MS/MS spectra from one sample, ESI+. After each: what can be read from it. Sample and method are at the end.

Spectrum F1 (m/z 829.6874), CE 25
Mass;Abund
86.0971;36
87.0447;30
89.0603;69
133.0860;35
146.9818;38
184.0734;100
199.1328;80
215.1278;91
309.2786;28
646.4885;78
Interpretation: Small ions: 89.0603 C4H9O2+, 87.0447 C4H7O2+, 86.0971 C5H12N+.

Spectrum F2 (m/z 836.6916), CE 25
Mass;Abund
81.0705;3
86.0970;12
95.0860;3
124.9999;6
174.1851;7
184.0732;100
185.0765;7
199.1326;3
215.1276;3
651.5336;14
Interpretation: Tentative composition C46H96N2O8P+. What was isolated is the M+1 isotope of that ion.

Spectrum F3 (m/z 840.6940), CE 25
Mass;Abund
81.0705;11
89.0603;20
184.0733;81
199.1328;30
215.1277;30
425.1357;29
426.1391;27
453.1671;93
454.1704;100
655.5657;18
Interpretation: Tentative composition C48H95N3O6P+. This ion alone may not settle the call.

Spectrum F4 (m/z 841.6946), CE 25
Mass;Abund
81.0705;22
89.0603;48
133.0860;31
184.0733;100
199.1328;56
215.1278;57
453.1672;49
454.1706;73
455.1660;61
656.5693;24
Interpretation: Small ions: 89.0603 C4H9O2+, 81.0705 C6H9+.

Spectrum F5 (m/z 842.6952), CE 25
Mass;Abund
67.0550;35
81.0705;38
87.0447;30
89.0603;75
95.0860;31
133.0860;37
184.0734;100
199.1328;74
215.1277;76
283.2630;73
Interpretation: Small ions: 95.0860 C7H11+, 89.0603 C4H9O2+, 87.0447 C4H7O2+, 81.0705 C6H9+, 67.0550 C5H7+.

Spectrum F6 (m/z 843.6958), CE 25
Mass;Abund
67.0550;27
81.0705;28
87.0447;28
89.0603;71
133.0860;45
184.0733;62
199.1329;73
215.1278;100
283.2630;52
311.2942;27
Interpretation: Small ions: 89.0603 C4H9O2+, 87.0447 C4H7O2+, 81.0705 C6H9+, 67.0550 C5H7+.

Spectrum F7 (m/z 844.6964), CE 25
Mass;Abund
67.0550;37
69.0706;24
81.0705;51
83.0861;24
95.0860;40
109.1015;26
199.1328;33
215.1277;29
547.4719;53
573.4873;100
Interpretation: Small ions: 109.1015 C8H13+, 95.0860 C7H11+, 83.0861 C6H11+, 81.0705 C6H9+, 69.0706 C5H9+, 67.0550 C5H7+.

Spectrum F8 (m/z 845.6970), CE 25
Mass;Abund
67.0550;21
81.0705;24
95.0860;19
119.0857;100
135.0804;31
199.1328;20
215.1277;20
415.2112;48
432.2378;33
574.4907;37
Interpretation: Small ions: 95.0860 C7H11+, 81.0705 C6H9+, 67.0550 C5H7+.

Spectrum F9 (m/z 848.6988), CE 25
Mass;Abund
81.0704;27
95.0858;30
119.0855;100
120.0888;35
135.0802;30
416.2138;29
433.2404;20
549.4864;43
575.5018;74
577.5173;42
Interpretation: Small ions: 95.0858 C7H11+, 81.0704 C6H9+.

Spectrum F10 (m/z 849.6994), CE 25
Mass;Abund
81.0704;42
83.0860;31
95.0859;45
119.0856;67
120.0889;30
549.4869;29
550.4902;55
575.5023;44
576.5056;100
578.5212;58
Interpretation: Small ions: 95.0859 C7H11+, 83.0860 C6H11+, 81.0704 C6H9+.

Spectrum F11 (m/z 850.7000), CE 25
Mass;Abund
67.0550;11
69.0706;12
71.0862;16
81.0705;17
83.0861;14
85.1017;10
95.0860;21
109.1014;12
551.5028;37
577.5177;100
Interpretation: Small ions: 95.0860 C7H11+, 85.1017 C6H13+, 83.0861 C6H11+, 81.0705 C6H9+, 71.0862 C5H11+, 69.0706 C5H9+, 67.0550 C5H7+.

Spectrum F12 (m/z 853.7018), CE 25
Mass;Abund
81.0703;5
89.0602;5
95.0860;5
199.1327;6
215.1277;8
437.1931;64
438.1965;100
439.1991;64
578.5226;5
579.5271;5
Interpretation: Tentative composition C46H98N2O9P+. This ion alone may not settle the call.

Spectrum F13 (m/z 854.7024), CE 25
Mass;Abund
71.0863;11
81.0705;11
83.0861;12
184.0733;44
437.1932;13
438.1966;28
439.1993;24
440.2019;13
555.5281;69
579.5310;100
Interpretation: Small ions: 83.0861 C6H11+, 81.0705 C6H9+, 71.0863 C5H11+.

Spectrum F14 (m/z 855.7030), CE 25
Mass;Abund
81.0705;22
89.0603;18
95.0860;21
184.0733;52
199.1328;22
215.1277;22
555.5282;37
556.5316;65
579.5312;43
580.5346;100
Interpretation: Small ions: 95.0860 C7H11+, 89.0603 C4H9O2+, 81.0705 C6H9+.

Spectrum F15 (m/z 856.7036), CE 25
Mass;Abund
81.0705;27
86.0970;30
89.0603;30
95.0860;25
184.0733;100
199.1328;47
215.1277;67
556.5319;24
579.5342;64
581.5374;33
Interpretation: Small ions: 95.0860 C7H11+, 89.0603 C4H9O2+, 86.0970 C5H12N+, 81.0705 C6H9+.

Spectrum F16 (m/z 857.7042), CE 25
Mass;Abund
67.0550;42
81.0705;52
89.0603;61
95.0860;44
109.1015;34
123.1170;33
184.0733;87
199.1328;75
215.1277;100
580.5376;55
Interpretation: Small ions: 109.1015 C8H13+, 95.0860 C7H11+, 89.0603 C4H9O2+, 81.0705 C6H9+, 67.0550 C5H7+.

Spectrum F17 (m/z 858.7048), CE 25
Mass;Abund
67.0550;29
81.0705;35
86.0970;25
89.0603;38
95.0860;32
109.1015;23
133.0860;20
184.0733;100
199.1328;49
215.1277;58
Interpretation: Small ions: 109.1015 C8H13+, 95.0860 C7H11+, 89.0603 C4H9O2+, 86.0970 C5H12N+, 81.0705 C6H9+, 67.0550 C5H7+.

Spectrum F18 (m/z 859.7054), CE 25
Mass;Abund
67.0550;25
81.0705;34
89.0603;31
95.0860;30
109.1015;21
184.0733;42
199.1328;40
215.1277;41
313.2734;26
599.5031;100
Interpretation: Small ions: 109.1015 C8H13+, 95.0860 C7H11+, 89.0603 C4H9O2+, 81.0705 C6H9+, 67.0550 C5H7+.

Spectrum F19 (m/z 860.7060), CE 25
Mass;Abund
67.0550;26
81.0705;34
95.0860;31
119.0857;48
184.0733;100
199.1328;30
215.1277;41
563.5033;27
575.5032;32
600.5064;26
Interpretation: Small ions: 95.0860 C7H11+, 81.0705 C6H9+, 67.0550 C5H7+.

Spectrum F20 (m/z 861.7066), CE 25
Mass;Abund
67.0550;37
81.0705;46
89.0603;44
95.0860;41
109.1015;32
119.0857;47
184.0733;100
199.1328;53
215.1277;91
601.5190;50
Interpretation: Small ions: 109.1015 C8H13+, 95.0860 C7H11+, 89.0603 C4H9O2+, 81.0705 C6H9+, 67.0550 C5H7+.

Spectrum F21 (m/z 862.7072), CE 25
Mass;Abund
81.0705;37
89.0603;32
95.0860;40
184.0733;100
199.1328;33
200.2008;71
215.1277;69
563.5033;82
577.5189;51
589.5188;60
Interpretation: Small ions: 95.0860 C7H11+, 89.0603 C4H9O2+, 81.0705 C6H9+.

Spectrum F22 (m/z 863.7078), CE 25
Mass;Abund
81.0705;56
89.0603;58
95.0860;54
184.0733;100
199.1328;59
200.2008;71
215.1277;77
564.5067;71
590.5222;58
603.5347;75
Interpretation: Small ions: 95.0860 C7H11+, 89.0603 C4H9O2+, 81.0705 C6H9+.

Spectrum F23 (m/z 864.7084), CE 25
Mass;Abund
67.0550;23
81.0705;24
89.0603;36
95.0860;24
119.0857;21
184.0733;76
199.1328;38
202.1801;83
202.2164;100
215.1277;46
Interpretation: Small ions: 95.0860 C7H11+, 89.0603 C4H9O2+, 81.0705 C6H9+, 67.0550 C5H7+.

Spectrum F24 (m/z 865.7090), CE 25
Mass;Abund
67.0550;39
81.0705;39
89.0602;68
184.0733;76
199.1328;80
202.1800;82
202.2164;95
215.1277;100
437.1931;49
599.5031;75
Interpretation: Small ions: 89.0602 C4H9O2+, 81.0705 C6H9+, 67.0550 C5H7+.

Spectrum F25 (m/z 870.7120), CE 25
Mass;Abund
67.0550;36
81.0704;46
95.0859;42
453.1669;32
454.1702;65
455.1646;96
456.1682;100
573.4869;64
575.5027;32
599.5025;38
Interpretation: Small ions: 95.0859 C7H11+, 81.0704 C6H9+, 67.0550 C5H7+.

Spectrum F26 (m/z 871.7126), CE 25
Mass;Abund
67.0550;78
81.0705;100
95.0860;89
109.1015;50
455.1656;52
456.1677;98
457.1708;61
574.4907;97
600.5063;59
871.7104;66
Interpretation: Small ions: 109.1015 C8H13+, 95.0860 C7H11+, 81.0705 C6H9+, 67.0550 C5H7+.

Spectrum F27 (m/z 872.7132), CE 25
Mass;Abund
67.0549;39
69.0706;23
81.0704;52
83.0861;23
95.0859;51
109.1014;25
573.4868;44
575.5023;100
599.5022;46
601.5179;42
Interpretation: Small ions: 95.0859 C7H11+, 83.0861 C6H11+, 81.0704 C6H9+, 69.0706 C5H9+, 67.0549 C5H7+.

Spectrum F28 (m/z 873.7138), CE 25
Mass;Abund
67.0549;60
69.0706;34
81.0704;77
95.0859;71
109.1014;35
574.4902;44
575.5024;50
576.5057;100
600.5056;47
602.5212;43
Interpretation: Small ions: 95.0859 C7H11+, 81.0704 C6H9+, 69.0706 C5H9+, 67.0549 C5H7+.

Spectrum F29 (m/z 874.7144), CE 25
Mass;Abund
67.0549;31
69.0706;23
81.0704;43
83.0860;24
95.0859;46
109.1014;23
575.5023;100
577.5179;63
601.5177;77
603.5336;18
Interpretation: Tentative composition C53H96NO8+. The call may need more than this one scan.

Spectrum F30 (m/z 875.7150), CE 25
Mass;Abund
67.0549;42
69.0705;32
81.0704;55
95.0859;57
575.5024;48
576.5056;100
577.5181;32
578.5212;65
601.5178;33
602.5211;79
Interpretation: Small ions: 95.0859 C7H11+, 81.0704 C6H9+, 69.0705 C5H9+, 67.0549 C5H7+.

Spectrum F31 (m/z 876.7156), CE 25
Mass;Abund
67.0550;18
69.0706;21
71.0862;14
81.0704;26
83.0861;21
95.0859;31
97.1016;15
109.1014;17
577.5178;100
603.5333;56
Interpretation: Small ions: 97.1016 C7H13+, 95.0859 C7H11+, 83.0861 C6H11+, 81.0704 C6H9+, 71.0862 C5H11+, 69.0706 C5H9+, 67.0550 C5H7+.

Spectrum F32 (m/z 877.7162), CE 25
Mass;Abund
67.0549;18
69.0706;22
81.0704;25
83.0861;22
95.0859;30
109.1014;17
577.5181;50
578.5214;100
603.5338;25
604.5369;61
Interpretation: Small ions: 95.0859 C7H11+, 83.0861 C6H11+, 81.0704 C6H9+, 69.0706 C5H9+, 67.0549 C5H7+.

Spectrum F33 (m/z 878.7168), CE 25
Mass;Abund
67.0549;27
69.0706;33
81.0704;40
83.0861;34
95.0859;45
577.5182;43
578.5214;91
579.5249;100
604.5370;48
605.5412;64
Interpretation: Small ions: 95.0859 C7H11+, 83.0861 C6H11+, 81.0704 C6H9+, 69.0706 C5H9+, 67.0549 C5H7+.

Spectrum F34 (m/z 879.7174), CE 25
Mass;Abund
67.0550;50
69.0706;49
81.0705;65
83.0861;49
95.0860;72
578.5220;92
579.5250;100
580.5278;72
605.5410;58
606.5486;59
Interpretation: Small ions: 95.0860 C7H11+, 83.0861 C6H11+, 81.0705 C6H9+, 69.0706 C5H9+, 67.0550 C5H7+.

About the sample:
Species: Mus musculus
MS platform: Thermo Q Exactive Plus Orbitrap
Sample metadata: time: 12 weeks; material: liver; treatment: vehicle (PBS); chromatography: None (Direct infusion); sample source: Liver; condition: PBS
Data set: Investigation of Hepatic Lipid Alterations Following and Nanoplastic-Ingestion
